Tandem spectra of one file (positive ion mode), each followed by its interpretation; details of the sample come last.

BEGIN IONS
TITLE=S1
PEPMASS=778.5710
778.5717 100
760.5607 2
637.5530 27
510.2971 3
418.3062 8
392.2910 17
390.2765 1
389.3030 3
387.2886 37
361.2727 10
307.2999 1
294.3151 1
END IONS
Tentatively the lipid PE O-40:6 (C45H80NO7P, [M+H]+). Estimated probability 0.55. tR 7.3 min.
Peaks:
- 361.2727 = C23H37O3+
- 387.2886 = C25H39O3+
- 392.2910 = C20H43NO4P+
- 418.3062 = C22H45NO4P+
- 510.2971 = C27H45NO6P+
- 760.5607 = C45H79NO6P+ (loss of H2O)
- 778.5717 = C45H81NO7P+ precursor

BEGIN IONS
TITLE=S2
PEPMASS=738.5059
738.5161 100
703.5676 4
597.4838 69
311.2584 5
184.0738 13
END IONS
Ion formula C41H73NO8P+; adduct and structure open. tR 5.8 min.

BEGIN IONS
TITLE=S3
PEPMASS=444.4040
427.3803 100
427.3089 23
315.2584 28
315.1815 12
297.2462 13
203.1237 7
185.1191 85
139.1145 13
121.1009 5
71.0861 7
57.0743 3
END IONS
Ion formula C26H54NO4+; adduct and structure open. A better scan would help confirm this. tR 5.5 min.

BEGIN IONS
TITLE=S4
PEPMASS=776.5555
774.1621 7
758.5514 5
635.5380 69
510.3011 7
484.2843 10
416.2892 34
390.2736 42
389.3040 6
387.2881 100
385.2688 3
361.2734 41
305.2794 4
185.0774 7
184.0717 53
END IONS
Ion formula C45H79NO7P+; adduct and structure open. tR 6.9 min.

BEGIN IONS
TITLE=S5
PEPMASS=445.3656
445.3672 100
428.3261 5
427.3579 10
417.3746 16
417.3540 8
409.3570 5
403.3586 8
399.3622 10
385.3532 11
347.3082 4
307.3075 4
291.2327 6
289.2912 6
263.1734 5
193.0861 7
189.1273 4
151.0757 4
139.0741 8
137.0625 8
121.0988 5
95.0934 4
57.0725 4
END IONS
Ion formula C29H49O3+; adduct and structure open. tR 6.7 min.

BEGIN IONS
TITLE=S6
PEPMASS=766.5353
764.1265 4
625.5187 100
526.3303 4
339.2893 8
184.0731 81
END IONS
Ion formula C43H77NO8P+; adduct and structure open. tR 6.5 min.

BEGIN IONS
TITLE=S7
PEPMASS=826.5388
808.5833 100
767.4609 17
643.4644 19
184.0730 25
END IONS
Ion formula C46H78NNaO8P+; adduct and structure open. tR 5.5 min.

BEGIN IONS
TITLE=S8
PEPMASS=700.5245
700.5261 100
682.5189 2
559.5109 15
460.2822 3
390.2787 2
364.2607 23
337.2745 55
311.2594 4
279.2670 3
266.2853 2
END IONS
Tentatively the lipid PE O-34:3 (C39H74NO7P, [M+H]+). Estimated probability 0.58. tR 6.7 min.
Peaks:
- 266.2853 = C18H36N+
- 311.2594 = C19H35O3+
- 337.2745 = C21H37O3+
- 364.2607 = C18H39NO4P+
- 460.2822 = C23H43NO6P+
- 559.5109 = C37H67O3+
- 700.5261 = C39H75NO7P+ precursor

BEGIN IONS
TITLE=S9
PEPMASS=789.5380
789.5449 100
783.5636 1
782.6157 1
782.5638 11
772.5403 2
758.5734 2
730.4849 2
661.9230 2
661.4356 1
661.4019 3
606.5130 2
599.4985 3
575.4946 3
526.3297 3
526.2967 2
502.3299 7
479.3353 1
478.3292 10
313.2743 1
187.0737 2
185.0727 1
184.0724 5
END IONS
Best ion formula, uncertain: C41H78N2O10P+. Estimated probability 0.61. tR 6.2 min.
Peaks:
- 184.0724 = C9H12O4+•
- 187.0737 = C5H16O5P+
- 313.2743 = C19H37O3+
- 478.3292 = C24H49NO6P+
- 502.3299 = C26H49NO6P+
- 526.3297 = C28H49NO6P+
- 772.5403 = C41H77N2O9P+•
- 789.5449 = C41H78N2O10P+ precursor

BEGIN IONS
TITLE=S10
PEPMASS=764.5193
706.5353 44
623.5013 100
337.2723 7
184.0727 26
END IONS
Ion formula C43H75NO8P+; adduct and structure open. tR 6.0 min.

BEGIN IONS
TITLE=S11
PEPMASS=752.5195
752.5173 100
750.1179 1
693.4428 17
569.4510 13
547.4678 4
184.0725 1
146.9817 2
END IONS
Ion formula C40H76NNaO8P+; adduct and structure open. tR 5.7 min.

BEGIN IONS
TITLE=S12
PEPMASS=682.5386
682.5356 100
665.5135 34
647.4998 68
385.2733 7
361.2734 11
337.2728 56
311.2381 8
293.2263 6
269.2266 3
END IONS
Neutral losses: NH3 to 665.5135. Tentative formulas, best first: C36H77NO8P+, score 0.10. tR 7.1 min.

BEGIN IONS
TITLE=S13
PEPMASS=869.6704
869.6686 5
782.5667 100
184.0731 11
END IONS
Likely formula C49H90NO8P ([M+NH4]+, ion C49H94N2O8P+). Estimated probability 0.80. tR 6.0 min.
Peaks:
- 184.0731 = C5H15NO4P+
- 782.5667 = C44H81NO8P+ (loss of C5H13N)
- 869.6686 = C49H94N2O8P+ precursor

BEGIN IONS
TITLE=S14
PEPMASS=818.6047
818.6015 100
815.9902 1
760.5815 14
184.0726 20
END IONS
Likely formula C48H84NO7P ([M+H]+, ion C48H85NO7P+). Estimated probability 0.83. tR 6.7 min.
Peaks:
- 184.0726 = C5H15NO4P+
- 760.5815 = C46H81O6P+•
- 818.6015 = C48H85NO7P+ precursor

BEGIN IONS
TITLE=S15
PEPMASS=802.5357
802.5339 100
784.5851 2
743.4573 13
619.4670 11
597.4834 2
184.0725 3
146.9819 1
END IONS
Best ion formula, uncertain: C44H78NNaO8P+. Likely class: Glycerophospholipids. Estimated probability 0.87. tR 5.6 min.
Peaks:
- 146.9819 = C2H5NaO4P+
- 184.0725 = C10H11NNaO+
- 802.5339 = C44H78NNaO8P+ precursor

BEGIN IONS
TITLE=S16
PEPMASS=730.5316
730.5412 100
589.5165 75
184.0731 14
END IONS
Best ion formula, uncertain: C40H77NO8P+. A better scan would help confirm this. Estimated probability 0.76. tR 6.7 min.
Peaks:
- 184.0731 = C5H15NO4P+
- 589.5165 = C38H69O4+
- 730.5412 = C40H77NO8P+ precursor

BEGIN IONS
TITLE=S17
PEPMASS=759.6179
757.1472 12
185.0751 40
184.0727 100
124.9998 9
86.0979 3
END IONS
Tentatively the lipid SM 37:3;O2 (C42H81N2O6P, [M+NH4]+). What was isolated is the M+1 isotope of that ion. Estimated probability 0.66. tR 6.2 min.

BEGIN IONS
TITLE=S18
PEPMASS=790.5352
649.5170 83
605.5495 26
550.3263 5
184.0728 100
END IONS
Best ion formula, uncertain: C45H77NO8P+. Likely class: Glycerophospholipids. Estimated probability 0.89. tR 6.4 min.
Peaks:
- 184.0728 = C5H15NO4P+
- 605.5495 = C39H73O4+

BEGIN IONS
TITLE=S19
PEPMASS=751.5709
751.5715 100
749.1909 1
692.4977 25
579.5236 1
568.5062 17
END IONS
Likely formula C41H81N2O6P ([M+Na]+, ion C41H81N2NaO6P+). Likely class: Sphingolipids. Estimated probability 0.83. tR 6.1 min.
Peaks:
- 692.4977 = C38H72NNaO6P+ (loss of C3H9N)
- 751.5715 = C41H81N2NaO6P+ precursor

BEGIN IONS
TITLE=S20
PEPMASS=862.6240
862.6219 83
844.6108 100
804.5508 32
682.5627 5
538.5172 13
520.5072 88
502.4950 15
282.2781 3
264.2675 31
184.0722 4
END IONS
Tentatively the lipid Hex2Cer 34:1;O2 (C46H87NO13, [M+H]+). Estimated probability 0.67. tR 5.7 min.
Peaks:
- 264.2675 = C18H34N+
- 520.5072 = C34H66NO2+
- 538.5172 = C34H68NO3+
- 682.5627 = C40H76NO7+
- 804.5508 = C42H78NO13+ (loss of C4H10)
- 844.6108 = C46H86NO12+ (loss of H2O)
- 862.6219 = C46H88NO13+ precursor

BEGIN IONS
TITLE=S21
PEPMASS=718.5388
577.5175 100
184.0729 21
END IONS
Best ion formula, uncertain: C39H77NO8P+. Likely class: Glycerophospholipids. Estimated probability 0.81. tR 6.9 min.
Peaks:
- 184.0729 = C5H15NO4P+
- 577.5175 = C37H69O4+

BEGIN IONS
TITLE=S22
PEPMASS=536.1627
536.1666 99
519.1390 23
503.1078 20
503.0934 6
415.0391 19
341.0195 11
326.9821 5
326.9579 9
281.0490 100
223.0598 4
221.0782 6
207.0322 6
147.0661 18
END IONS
Reads as siloxane background ion. Estimated probability 0.95. tR 6.9 min.

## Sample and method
Run type: pooled QC
Title: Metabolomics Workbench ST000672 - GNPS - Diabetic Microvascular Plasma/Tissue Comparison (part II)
